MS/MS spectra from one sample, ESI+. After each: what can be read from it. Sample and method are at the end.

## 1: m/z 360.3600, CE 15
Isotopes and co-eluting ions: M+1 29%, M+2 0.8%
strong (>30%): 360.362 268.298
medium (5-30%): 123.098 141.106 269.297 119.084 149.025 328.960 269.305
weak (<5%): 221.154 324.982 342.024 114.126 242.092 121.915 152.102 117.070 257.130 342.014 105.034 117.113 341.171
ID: Composition C25H46N+; not identified further. A better scan would help confirm this. RT = 1134 s

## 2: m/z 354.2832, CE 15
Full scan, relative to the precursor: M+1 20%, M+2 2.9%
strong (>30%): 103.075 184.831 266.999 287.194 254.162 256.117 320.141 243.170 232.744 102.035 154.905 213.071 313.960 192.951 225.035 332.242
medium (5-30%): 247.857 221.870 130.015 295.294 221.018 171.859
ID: Small ions: 102.035 C7H4N+. RT = 841 s

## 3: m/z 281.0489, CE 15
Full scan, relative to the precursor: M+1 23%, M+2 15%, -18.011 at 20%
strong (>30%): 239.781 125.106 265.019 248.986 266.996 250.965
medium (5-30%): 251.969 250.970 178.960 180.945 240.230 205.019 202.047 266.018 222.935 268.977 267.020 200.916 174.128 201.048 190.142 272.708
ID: Not annotated. RT = 931 s

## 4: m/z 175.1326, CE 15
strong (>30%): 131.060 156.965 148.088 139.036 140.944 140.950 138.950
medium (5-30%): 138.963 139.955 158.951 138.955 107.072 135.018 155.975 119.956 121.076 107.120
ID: Unassigned. The spectrum may be mixed. RT = 806 s

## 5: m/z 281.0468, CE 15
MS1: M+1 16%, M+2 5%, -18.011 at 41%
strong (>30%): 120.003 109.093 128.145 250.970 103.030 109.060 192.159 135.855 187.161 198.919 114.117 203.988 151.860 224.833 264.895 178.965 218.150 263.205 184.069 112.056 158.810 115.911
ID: No annotation. RT = 816 s

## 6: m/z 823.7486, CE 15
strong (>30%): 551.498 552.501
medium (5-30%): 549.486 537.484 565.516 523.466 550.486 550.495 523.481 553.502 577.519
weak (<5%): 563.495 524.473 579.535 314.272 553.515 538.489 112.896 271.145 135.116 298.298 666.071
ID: Best ion formula, uncertain: C51H100NO6+. The selected precursor is its M+1 isotope peak. RT = 958 s

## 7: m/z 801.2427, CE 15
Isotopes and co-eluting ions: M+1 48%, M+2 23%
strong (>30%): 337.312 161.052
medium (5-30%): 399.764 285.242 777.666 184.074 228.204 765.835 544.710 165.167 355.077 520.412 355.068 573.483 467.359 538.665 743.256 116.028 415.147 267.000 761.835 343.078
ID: Best ion formula, uncertain: C35H45O21+. RT = 986 s

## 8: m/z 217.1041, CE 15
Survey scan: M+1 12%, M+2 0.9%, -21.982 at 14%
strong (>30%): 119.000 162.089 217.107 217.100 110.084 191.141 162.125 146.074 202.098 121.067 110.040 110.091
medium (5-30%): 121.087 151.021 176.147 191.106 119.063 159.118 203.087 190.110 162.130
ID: Small ions: 159.118 C12H15+, 121.087 C5H13O3+. RT = 1139 s

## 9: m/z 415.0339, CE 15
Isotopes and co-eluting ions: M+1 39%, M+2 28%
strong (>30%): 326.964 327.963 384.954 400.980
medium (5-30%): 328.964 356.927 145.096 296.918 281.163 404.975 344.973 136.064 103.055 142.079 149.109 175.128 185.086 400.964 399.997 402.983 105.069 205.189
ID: Small ions: 145.096 C6H13N2O2+, 103.055 C8H7+. RT = 1090 s

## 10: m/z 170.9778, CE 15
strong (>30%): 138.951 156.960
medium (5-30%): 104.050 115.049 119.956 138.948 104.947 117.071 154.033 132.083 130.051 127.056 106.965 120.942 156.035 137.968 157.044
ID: Likely inorganic or metal-containing ion. A better scan would help confirm this. (p = 0.78) The spectrum may be mixed. RT = 723 s

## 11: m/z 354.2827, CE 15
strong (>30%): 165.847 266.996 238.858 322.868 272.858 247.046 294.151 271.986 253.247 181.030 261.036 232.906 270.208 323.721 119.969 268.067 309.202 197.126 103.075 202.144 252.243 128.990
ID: No annotation. The spectrum may be mixed. RT = 675 s

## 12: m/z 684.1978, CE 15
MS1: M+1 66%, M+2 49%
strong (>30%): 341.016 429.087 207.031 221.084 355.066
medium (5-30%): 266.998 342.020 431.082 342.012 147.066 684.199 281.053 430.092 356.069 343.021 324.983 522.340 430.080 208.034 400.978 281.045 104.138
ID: Likely siloxane background ion. A better scan would help confirm this. (p = 0.93). RT = 779 s

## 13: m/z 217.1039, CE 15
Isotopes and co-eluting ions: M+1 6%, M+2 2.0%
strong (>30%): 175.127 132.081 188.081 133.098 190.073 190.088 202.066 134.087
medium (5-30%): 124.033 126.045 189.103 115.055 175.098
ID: Small ions: 115.055 C9H7+. RT = 1368 s

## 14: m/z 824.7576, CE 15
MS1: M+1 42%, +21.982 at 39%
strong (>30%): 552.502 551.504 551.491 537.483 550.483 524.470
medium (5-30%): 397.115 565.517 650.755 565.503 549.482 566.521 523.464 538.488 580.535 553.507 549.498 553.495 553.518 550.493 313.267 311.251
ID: Best ion formula, uncertain: C51H100NO6+. The selected precursor is its M+2 isotope peak. (p = 0.74). RT = 953 s

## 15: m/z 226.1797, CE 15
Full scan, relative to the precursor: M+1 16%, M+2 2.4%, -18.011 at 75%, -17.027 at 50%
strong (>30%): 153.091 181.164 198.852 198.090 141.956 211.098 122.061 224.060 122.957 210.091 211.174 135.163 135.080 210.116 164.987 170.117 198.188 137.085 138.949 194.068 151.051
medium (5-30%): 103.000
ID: Best ion formula, uncertain: C13H24NO2+. Much of the strong signal is not assigned to this ion. RT = 672 s

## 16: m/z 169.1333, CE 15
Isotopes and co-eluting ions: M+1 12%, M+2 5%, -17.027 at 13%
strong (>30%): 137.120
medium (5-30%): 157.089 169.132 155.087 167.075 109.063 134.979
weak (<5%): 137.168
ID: Tentative formulas, best first: C9H17N2O+ (score 0.11, explains 39%). RT = 1192 s

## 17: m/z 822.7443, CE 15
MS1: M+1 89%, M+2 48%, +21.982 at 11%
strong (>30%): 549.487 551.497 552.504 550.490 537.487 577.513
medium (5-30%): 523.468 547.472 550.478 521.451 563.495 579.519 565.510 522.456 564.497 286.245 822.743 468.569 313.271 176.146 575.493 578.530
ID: Best ion formula, uncertain: C51H98NO6+. The selected precursor is its M+2 isotope peak. (p = 0.86). RT = 946 s

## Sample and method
Mass spectrometer: Waters SYNAPT G2-S
